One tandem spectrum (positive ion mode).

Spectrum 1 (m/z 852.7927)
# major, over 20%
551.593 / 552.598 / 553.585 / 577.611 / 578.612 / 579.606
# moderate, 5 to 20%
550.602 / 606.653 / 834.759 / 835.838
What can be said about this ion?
Tentative composition C53H104NO6+. What was isolated is the M+2 isotope of that ion. Eluted at 28.2 min.

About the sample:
Sample origin: Homo sapiens
Acquired on: LTQ Orbitrap Velos
Study design: Lipidomics of human HEK293T cells to see how SARS-CoV-2 changes host lipids. Cells were either infected with SARS-CoV-2 or mock-infected, or transfected with individual viral proteins or an empty vector control.
Preparation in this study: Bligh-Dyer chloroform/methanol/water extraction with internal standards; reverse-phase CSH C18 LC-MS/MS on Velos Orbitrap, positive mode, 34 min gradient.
Material: cells
Strain: HEK293T
Treatment: viral protein ORF3a plasmid
Time: 48 h
Title: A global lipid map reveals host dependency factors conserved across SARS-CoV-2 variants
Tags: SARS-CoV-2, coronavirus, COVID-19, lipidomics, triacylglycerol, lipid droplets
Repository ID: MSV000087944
